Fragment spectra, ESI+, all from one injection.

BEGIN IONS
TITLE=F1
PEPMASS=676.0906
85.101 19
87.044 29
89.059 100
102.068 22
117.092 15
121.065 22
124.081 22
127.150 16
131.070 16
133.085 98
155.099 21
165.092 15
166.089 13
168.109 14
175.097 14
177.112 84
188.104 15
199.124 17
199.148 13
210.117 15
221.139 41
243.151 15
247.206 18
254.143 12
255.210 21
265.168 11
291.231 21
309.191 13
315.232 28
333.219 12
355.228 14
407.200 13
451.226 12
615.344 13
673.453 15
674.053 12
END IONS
Low-mass fragments fit 165.092 C10H13O2+, 117.092 C6H13O2+, 89.059 C4H9O2+, 87.044 C4H7O2+, 85.101 C6H13+. Possible markers: 89.059 (polyethylene glycol unit). No confident formula. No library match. tR 368 s.

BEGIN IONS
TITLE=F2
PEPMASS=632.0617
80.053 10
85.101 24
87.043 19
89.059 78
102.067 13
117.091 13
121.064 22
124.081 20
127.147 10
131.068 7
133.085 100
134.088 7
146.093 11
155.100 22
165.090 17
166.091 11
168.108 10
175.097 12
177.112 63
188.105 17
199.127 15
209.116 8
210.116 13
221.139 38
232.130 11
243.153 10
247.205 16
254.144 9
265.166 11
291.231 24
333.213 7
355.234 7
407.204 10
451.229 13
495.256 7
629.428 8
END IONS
Low-mass fragments fit 127.147 C9H19+, 117.091 C6H13O2+, 89.059 C4H9O2+, 87.043 C4H7O2+, 85.101 C6H13+. Possible markers: 89.059 (polyethylene glycol unit). No confident formula. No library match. tR 369 s.

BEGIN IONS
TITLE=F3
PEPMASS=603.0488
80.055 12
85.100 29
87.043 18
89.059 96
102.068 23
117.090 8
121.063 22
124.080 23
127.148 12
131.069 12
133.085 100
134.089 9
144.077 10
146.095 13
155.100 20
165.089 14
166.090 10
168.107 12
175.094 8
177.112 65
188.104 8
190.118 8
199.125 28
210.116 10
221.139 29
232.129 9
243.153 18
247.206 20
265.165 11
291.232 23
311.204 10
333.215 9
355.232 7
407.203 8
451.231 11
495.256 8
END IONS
Low-mass fragments fit 127.148 C9H19+, 89.059 C4H9O2+, 87.043 C4H7O2+, 85.100 C6H13+. Possible markers: 89.059 (polyethylene glycol unit). No confident formula. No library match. tR 369 s.

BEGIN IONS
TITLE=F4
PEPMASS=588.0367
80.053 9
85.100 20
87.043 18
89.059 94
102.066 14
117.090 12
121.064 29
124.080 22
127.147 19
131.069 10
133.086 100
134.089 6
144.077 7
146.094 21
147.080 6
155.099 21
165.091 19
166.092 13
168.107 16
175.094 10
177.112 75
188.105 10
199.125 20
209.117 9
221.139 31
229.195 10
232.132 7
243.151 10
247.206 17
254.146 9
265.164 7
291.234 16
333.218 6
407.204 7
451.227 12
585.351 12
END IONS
Low-mass fragments fit 127.147 C9H19+, 89.059 C4H9O2+, 87.043 C4H7O2+, 85.100 C6H13+. Possible markers: 89.059 (polyethylene glycol unit). No confident formula. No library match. tR 370 s.

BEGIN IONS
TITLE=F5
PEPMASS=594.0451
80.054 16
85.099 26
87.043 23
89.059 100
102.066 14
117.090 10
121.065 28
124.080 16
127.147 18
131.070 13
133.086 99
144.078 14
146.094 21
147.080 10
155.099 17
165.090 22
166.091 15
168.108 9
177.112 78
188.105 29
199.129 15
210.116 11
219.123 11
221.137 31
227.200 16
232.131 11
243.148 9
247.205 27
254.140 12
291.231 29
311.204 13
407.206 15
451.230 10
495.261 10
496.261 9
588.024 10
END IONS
Low-mass fragments fit 131.070 C6H11O3+, 89.059 C4H9O2+, 87.043 C4H7O2+. Possible markers: 89.059 (polyethylene glycol unit). No confident formula. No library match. tR 370 s.

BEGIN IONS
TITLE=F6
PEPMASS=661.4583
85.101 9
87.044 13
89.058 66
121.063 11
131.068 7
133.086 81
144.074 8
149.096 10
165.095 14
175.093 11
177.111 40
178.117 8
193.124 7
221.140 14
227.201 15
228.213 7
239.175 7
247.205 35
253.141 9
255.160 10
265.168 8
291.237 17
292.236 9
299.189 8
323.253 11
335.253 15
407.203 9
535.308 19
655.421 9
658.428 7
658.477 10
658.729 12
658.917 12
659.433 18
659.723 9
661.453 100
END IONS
Low-mass fragments fit 149.096 C10H13O+, 133.086 C6H13O3+, 87.044 C4H7O2+, 85.101 C6H13+. Possible markers: 133.086 (polyethylene glycol unit). No confident formula. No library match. tR 383 s.

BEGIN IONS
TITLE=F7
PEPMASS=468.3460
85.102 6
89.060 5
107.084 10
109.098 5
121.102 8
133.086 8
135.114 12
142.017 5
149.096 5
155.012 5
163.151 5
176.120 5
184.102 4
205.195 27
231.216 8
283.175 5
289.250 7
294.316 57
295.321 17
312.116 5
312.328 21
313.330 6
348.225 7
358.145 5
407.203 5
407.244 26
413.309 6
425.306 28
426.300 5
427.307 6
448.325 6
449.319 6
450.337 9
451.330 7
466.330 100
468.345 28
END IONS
Best ion formula, uncertain: C23H51NO6P+. A better scan would help confirm this. tR 392 s.

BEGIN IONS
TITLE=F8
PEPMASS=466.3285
87.044 1
107.083 1
111.115 1
133.087 1
142.024 1
155.007 4
163.150 1
198.054 3
205.190 2
206.199 3
227.202 1
288.200 1
294.316 40 C20H40N+
295.318 10
312.325 14 C20H42NO+
313.321 3
326.322 1
347.216 1
392.291 2
405.264 2
406.268 1
407.237 6
408.245 1
423.289 2
424.284 1
425.299 6
448.313 8
449.321 2
450.337 2
463.304 10
464.204 1
464.306 10
466.328 100 C23H49NO6P+ precursor
END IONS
Tentatively the lipid LPE O-18:1 (C23H48NO6P, [M+H]+). A better scan would help confirm this. tR 393 s.

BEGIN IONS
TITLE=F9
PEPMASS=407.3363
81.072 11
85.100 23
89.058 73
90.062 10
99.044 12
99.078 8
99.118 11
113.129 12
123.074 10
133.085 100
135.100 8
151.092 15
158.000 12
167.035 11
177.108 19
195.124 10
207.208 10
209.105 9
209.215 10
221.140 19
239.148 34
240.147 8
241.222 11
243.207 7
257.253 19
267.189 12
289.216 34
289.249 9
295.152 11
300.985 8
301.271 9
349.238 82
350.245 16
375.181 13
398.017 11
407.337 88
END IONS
Tentatively Laureth-5, CCCCCCCCCCCCOCCOCCOCCOCCOCCO or a related isomer (C22H46O6, [M+H]+). tR 398 s.

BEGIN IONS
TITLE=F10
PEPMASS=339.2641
95.084 100 C7H11+
153.127 84 C10H17O+
163.029 72
163.147 96 C12H19+
267.131 76
337.262 64
END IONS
Best ion formula, uncertain: C19H35N2O3+. tR 422 s.

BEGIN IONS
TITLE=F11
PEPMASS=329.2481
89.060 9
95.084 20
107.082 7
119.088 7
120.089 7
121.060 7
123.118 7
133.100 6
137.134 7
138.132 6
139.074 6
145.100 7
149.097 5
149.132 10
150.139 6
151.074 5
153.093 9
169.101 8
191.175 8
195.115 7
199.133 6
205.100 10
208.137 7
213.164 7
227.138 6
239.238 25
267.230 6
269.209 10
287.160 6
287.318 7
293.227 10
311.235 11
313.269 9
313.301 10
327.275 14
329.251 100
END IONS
Precursor loses 2 H2O to 293.227. Low-mass fragments fit 169.101 C13H13+, 149.132 C11H17+, 149.097 C10H13O+, 133.100 C10H13+, 89.060 C4H9O2+. Possible markers: 89.060 (polyethylene glycol unit). No confident formula. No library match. tR 429 s.

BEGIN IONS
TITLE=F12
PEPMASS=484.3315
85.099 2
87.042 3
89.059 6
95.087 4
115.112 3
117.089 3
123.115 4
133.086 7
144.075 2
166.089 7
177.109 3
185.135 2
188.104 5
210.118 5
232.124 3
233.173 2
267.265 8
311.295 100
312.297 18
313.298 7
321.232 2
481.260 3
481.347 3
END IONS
Low-mass fragments fit 133.086 C6H13O3+, 89.059 C4H9O2+. No confident formula. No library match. tR 475 s.

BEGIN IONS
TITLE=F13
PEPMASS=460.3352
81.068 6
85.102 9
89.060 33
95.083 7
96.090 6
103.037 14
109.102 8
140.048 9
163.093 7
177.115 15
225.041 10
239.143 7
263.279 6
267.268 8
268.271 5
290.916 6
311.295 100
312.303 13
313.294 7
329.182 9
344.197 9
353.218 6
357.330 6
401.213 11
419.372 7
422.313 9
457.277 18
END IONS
Low-mass fragments fit 109.102 C8H13+, 89.060 C4H9O2+. Possible markers: 89.060 (polyethylene glycol unit). No confident formula. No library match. tR 476 s.

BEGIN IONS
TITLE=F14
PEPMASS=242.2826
85.102 16 C6H13+
97.100 3
144.984 3
159.119 4
186.222 4 C12H28N+ (C4H8 lost)
242.283 100 C16H36N+ precursor
END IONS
Best ion formula, uncertain: C16H36N+. tR 498 s.

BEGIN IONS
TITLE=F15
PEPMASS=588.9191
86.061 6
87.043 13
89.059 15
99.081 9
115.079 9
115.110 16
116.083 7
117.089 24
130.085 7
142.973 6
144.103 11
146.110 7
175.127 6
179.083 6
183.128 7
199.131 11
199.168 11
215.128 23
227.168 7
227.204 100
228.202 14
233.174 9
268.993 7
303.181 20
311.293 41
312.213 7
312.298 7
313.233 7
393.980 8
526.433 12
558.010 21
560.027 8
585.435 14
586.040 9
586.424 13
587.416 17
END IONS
Low-mass fragments fit 99.081 C6H11O+, 89.059 C4H9O2+, 87.043 C4H7O2+, 86.061 C4H8NO+. No confident formula. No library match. tR 513 s.

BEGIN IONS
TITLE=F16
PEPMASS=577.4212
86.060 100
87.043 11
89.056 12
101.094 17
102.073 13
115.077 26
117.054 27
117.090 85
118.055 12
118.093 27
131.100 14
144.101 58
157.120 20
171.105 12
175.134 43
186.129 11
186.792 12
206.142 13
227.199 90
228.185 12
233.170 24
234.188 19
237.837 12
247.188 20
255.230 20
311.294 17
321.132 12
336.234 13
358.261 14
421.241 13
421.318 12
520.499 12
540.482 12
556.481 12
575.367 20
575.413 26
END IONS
Low-mass fragments fit 117.054 C5H9O3+, 87.043 C4H7O2+, 86.060 C4H8NO+. No confident formula. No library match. tR 515 s.

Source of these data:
Source: Homo sapiens
Instrument: maXis
Study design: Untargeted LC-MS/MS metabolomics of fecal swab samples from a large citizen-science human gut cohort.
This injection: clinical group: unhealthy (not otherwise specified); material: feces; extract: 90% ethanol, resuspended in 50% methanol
Dataset: AmericanGut3K dataset
Tags: Fecal
